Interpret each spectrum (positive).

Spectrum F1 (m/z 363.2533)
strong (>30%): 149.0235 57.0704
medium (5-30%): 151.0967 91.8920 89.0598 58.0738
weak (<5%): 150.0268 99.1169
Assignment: [M+H]+ of C22H34O4; a weak lead is Diheptyl phthalate, CCCCCCCOC(=O)c1ccccc1C(=O)OCCCCCCC or something close to it. Class: Benzene and substituted derivatives. Confidence 0.63. Retention time: 6.9 min.
Chance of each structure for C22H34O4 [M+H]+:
  Diisoheptyl phthalate, CC(C)CCCCOC(=O)c1ccccc1C(=O)OCCCCC(C)C (30%)
  Diheptyl phthalate, CCCCCCCOC(=O)c1ccccc1C(=O)OCCCCCCC (13%)
  bis(4,4-dimethylpentyl) benzene-1,2-dicarboxylate, CC(C)(C)CCCOC(=O)c1ccccc1C(=O)OCCCC(C)(C)C (8%)
  bis(2-ethylpentyl) benzene-1,2-dicarboxylate, CCCC(CC)COC(=O)c1ccccc1C(=O)OCC(CC)CCC (5%)
  bis(4-methylhexyl) benzene-1,2-dicarboxylate, CCC(C)CCCOC(=O)c1ccccc1C(=O)OCCCC(C)CC (5%)
  none of these (39%)
Fragment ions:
  151.0967: C6H15O4+
  149.0235: C8H5O3+
  99.1169: C7H15+
  57.0704: C4H9+

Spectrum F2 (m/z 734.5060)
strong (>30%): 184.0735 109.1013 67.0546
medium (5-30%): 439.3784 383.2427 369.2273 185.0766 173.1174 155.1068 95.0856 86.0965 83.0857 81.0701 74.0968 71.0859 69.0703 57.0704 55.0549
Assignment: Low-mass fragments fit 173.1174 C9H17O3+, 155.1068 C9H15O2+, 109.1013 C8H13+, 95.0856 C7H11+, 86.0965 C5H12N+, 83.0857 C6H11+, 81.0701 C6H9+, 74.0968 C4H12N+, 71.0859 C5H11+, 69.0703 C5H9+, 67.0546 C5H7+. Retention time: 7.1 min.

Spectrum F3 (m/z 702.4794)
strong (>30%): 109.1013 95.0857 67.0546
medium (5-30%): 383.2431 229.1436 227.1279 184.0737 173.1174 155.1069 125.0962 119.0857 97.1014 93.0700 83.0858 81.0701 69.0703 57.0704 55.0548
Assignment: Formula candidates: C37H68NO11+ (score 0.64, explains 88%). If right, neutral C37H64O11, [M+NH4]+. Assuming C37H68NO11+: main product ions: 383.2431 C21H35O6+, 229.1436 C12H21O4+, 227.1279 C12H19O4+, 173.1174 C9H17O3+, 155.1069 C9H15O2+, 125.0962 C8H13O+, 119.0857 C9H11+, 109.1013 C8H13+, 97.1014 C7H13+, 95.0857 C7H11+, 93.0700 C7H9+, 83.0858 C6H11+, 81.0701 C6H9+, 69.0703 C5H9+, 67.0546 C5H7+, 57.0704 C4H9+, 55.0548 C4H7+. Retention time: 7.0 min.

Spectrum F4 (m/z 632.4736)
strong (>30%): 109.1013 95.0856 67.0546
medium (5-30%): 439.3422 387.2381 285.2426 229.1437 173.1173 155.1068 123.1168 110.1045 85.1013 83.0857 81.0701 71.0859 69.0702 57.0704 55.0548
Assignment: [M+NH4]+ of C34H62O9; a weak lead is CCCCCCCCCC(=O)OCC(COC(=O)CCCCCCCCC)OC(=O)CCCCCOC(=O)C(C)COC or something close to it. Confidence 0.50. Retention time: 7.2 min.
Fragment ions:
  439.3422: C26H47O5+ (C8H19NO4 lost)
  387.2381: C20H35O7+
  285.2426: C17H33O3+
  229.1437: C12H21O4+
  173.1173: C9H17O3+
  155.1068: C9H15O2+
  123.1168: C9H15+
  109.1013: C8H13+
  95.0856: C7H11+
  85.1013: C6H13+
  83.0857: C6H11+
  81.0701: C6H9+
  71.0859: C5H11+
  69.0702: C5H9+
  67.0546: C5H7+
  57.0704: C4H9+
  55.0548: C4H7+

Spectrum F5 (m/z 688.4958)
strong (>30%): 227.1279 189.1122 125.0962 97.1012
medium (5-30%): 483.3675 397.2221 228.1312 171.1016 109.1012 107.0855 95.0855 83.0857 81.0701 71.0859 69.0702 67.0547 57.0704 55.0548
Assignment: Low-mass fragments fit 171.1016 C9H15O3+, 125.0962 C8H13O+, 109.1012 C8H13+, 107.0855 C8H11+, 97.1012 C7H13+, 95.0855 C7H11+, 83.0857 C6H11+, 81.0701 C6H9+, 71.0859 C5H11+, 69.0702 C5H9+, 67.0547 C5H7+. Retention time: 7.2 min.

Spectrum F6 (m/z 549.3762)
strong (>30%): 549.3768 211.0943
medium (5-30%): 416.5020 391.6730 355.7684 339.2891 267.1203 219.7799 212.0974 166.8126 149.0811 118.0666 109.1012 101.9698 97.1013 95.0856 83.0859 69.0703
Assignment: Tentative composition C30H54NaO7+. Retention time: 6.9 min.
Fragment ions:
  549.3768: C30H54NaO7+ precursor
  339.2891: C21H39O3+
  267.1203: C12H20NaO5+
  211.0943: C9H16NaO4+
  149.0811: C6H13O4+
  109.1012: C8H13+
  97.1013: C7H13+
  95.0856: C7H11+
  83.0859: C6H11+
  69.0703: C5H9+

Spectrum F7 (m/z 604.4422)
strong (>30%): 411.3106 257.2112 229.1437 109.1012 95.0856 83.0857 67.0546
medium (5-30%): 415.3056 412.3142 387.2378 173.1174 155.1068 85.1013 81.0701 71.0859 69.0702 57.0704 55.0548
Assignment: Tentative composition C32H62NO9+. Confidence 0.58. Retention time: 6.9 min.
Fragment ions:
  415.3056: C23H43O6+ (C9H19NO3 lost)
  411.3106: C24H43O5+ (C8H19NO4 lost)
  387.2378: C20H35O7+
  257.2112: C15H29O3+
  229.1437: C12H21O4+
  173.1174: C9H17O3+
  155.1068: C9H15O2+
  109.1012: C8H13+
  95.0856: C7H11+
  85.1013: C6H13+
  83.0857: C6H11+
  81.0701: C6H9+
  71.0859: C5H11+
  69.0702: C5H9+
  67.0546: C5H7+
  57.0704: C4H9+
  55.0548: C4H7+

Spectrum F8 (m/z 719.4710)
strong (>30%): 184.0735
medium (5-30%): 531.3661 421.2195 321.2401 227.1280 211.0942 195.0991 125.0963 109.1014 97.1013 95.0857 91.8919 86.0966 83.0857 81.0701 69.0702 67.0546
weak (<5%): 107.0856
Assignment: Low-mass fragments fit 125.0963 C8H13O+, 109.1014 C8H13+, 97.1013 C7H13+, 95.0857 C7H11+, 86.0966 C5H12N+, 83.0857 C6H11+, 81.0701 C6H9+, 69.0702 C5H9+, 67.0546 C5H7+. Formula candidates: C39H68NaO10+ (score 0.14, explains 91%). Retention time: 6.9 min.

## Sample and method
Species: Homo sapiens
Mass spectrometer: Q Exactive
This injection: material: human milk
